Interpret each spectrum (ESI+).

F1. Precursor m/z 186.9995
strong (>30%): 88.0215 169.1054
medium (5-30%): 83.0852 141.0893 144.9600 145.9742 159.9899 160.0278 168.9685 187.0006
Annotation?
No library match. Formula: undetermined. Mass differences fit HCN to 159.9899. Retention time: 2.3 min.

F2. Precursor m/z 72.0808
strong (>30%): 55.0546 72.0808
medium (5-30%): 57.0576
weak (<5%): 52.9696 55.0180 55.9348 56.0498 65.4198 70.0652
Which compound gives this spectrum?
Composition C4H10N+; not identified further. May be an in-source fragment. Confidence 1.00. Retention time: 2.3 min.
Annotated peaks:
  72.0808 = C4H10N+ precursor
  55.0546 = C4H7+ (NH3 lost)

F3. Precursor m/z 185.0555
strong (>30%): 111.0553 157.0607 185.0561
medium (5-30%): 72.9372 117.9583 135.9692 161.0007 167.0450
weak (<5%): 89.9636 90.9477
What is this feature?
Tentative composition C7H9N2O4+. This ion alone may not settle the call. Confidence 0.85. Retention time: 2.3 min.
Annotated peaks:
  185.0561 = C7H9N2O4+ precursor
  167.0450 = C7H7N2O3+ (H2O lost)
  157.0607 = C6H9N2O3+ (CO lost)
  111.0553 = C5H7N2O+ (C2H2O3 lost)

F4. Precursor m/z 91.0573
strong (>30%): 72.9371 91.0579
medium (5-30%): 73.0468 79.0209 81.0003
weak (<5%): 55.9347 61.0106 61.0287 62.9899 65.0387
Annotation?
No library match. Formula: undetermined. Mass differences fit H2O to 73.0468. Retention time: 2.4 min.

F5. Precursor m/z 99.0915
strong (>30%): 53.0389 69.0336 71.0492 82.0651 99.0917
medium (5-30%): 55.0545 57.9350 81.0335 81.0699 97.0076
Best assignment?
Ion C5H11N2+, likely [M+H]+ of C5H10N2; structure open. Retention time: 2.3 min.

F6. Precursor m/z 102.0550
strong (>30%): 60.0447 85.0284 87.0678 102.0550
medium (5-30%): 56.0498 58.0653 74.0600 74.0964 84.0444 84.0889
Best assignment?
Ion C4H8NO2+, likely [M+H]+ of C4H7NO2; structure open. Retention time: 2.2 min.

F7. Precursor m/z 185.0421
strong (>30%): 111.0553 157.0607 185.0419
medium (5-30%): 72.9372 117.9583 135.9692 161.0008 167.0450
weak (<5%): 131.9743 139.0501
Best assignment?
Tentative composition C6H10NaO5+. This scan alone may not settle the call. Much of the strong signal is not assigned to this ion. Retention time: 2.3 min.

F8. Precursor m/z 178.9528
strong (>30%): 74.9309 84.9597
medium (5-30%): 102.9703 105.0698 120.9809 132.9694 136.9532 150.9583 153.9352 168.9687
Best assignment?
Likely inorganic or metal-containing ion. Confidence 0.80. Retention time: 2.3 min.

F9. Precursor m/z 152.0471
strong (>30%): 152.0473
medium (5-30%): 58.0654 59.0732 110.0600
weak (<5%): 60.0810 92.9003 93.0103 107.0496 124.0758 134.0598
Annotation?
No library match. Formula: undetermined. Fragments with one fitting formula: 60.0810 C3H10N+, 58.0654 C3H8N+. Retention time: 2.1 min.

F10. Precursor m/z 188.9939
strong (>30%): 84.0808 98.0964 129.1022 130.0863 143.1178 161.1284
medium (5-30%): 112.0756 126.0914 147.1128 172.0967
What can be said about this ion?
Tentative composition C2H7Cl2N4O2+. This ion alone may not settle the call. Much of the strong signal is not assigned to this ion. Retention time: 2.2 min.

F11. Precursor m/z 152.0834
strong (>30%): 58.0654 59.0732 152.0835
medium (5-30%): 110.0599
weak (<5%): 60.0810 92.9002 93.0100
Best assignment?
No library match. Formula: undetermined. Fragments with one fitting formula: 110.0599 C6H8NO+, 60.0810 C3H10N+, 58.0654 C3H8N+. Retention time: 2.1 min.

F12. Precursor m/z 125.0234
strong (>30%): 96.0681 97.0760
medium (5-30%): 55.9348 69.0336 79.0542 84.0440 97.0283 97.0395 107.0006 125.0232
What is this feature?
Tentative composition C6H5O3+. This spectrum alone may not be enough to confirm it. Retention time: 2.4 min.

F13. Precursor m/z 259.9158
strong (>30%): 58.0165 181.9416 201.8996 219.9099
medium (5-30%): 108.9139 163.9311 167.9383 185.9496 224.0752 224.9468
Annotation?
Likely inorganic or metal-containing ion. Confidence 0.80. Retention time: 2.2 min.

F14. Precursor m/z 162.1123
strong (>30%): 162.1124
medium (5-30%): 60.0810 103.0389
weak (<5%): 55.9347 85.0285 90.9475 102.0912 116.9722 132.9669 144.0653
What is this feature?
Composition C7H16NO3+; not identified further. This scan alone may not settle the call. Confidence 0.97. Retention time: 2.1 min.
Annotated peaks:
  162.1124 = C7H16NO3+ precursor
  103.0389 = C4H7O3+ (C3H9N lost)
  102.0912 = C5H12NO+ (C2H4O2 lost)
  85.0285 = C4H5O2+ (C3H11NO lost)
  60.0810 = C3H10N+

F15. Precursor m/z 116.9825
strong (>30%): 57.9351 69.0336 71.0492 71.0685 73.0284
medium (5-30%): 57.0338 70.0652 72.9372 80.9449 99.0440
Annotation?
Tentative composition CH3ClN2NaO+. This ion alone may not settle the call. Much of the strong signal is not assigned to this ion. Retention time: 2.2 min.

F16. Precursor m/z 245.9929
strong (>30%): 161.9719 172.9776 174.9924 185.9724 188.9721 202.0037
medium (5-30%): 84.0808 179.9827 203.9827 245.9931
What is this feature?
Probably not a sample metabolite as such: iron adduct ion, FeC6H10N2O5+. Confidence 0.85. Retention time: 2.4 min.

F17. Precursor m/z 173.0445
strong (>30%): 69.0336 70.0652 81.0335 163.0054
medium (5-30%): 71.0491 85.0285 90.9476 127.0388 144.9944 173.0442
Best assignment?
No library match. Formula: undetermined. Mass differences fit CH2O2 to 127.0388. Fragments with one fitting formula: 127.0388 C6H7O3+, 85.0285 C4H5O2+, 81.0335 C5H5O+, 71.0491 C4H7O+, 69.0336 C4H5O+. Retention time: 2.3 min.

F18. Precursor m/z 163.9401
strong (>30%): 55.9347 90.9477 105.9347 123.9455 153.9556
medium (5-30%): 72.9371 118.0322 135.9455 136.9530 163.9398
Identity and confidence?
Likely inorganic or metal-containing ion. Confidence 0.80. Retention time: 2.3 min.

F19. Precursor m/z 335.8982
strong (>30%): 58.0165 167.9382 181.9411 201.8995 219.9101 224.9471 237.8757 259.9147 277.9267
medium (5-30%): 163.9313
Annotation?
Likely inorganic or metal-containing ion. Confidence 0.80. Retention time: 2.2 min.

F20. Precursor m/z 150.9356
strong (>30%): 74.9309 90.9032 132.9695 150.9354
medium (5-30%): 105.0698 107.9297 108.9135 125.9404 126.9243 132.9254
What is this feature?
Likely inorganic or metal-containing ion. Confidence 0.80. Retention time: 2.2 min.

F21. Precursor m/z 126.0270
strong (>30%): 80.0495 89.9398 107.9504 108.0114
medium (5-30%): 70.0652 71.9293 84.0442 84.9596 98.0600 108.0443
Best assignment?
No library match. Formula: undetermined. Retention time: 2.1 min.

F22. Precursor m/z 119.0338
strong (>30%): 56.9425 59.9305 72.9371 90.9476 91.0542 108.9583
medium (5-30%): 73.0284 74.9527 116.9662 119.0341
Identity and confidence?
Ion C4H7O4+, likely [M+H]+ of C4H6O4; structure open. Much of the strong signal is not assigned to this ion. Retention time: 2.4 min.

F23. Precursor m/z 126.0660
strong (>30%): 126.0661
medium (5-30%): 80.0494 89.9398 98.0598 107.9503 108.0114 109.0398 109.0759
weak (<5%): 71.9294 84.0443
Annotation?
Ion C5H8N3O+, likely [M+H]+ of C5H7N3O; structure open. Retention time: 2.2 min.

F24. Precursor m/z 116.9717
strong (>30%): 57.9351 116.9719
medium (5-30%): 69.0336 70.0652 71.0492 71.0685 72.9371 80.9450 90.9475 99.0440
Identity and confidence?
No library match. Formula: undetermined. Retention time: 2.2 min.

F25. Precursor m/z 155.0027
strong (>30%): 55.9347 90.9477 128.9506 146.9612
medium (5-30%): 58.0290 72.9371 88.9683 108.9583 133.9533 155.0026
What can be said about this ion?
Likely inorganic or metal-containing ion. Confidence 0.80. Retention time: 2.1 min.

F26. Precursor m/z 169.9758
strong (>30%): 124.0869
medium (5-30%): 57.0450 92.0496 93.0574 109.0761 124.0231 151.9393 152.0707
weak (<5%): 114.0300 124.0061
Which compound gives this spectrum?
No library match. Formula: undetermined. Retention time: 2.3 min.

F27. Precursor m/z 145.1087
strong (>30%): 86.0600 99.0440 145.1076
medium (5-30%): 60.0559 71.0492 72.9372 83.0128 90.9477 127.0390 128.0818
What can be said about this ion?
[M+H]+ of C5H12N4O, probably 4-guanidinobutanamide, NC(=O)CCCN=C(N)N. Confidence 0.72. Retention time: 2.2 min.
Annotated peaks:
  145.1076 = C5H13N4O+ precursor
  128.0818 = C5H10N3O+ (NH3 lost)
  86.0600 = C4H8NO+ (piece *CCCC(N)=O)
Possible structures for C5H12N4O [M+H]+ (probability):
  72% 4-guanidinobutanamide, NC(=O)CCCN=C(N)N
  5% 4-(hydrazinylmethylideneamino)butanamide, NN=CNCCCC(N)=O
  23% not listed

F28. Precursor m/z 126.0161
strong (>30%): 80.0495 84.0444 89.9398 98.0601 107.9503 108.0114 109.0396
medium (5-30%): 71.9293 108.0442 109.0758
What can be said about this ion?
Composition C3H5NNaO3+; not identified further. This ion alone may not settle the call. Retention time: 2.1 min.

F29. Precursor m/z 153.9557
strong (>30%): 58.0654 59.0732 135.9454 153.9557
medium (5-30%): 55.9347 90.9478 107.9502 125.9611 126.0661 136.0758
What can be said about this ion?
Probably not a sample metabolite as such: iron adduct ion, FeCH6O5+. Confidence 0.92. Retention time: 2.2 min.

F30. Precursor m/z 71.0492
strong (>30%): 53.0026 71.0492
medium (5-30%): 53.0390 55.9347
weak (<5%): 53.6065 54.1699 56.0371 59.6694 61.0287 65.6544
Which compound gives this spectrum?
Tentative composition C4H7O+. Retention time: 2.3 min.

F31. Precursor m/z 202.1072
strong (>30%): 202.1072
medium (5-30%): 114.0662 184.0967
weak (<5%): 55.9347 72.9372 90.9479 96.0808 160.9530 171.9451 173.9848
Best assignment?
Tentative composition C9H16NO4+. Retention time: 2.3 min.

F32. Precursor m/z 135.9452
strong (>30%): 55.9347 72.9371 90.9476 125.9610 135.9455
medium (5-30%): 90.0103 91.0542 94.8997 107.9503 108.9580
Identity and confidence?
Likely inorganic or metal-containing ion. Confidence 0.80. Retention time: 2.3 min.

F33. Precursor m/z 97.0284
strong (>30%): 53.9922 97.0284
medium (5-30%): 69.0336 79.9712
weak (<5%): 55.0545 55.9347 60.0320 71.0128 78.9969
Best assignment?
Tentative composition C5H5O2+. Retention time: 2.4 min.

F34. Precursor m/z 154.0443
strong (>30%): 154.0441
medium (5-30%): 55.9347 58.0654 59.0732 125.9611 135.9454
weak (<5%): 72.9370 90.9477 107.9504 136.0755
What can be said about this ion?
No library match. Formula: undetermined. Retention time: 2.1 min.

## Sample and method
Source: Homo sapiens
Material: serum (reference material SRM 971)
Method: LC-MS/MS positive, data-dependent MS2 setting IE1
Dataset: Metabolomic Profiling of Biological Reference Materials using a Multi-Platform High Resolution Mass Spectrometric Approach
Keywords: Metabolomics, Biofluid
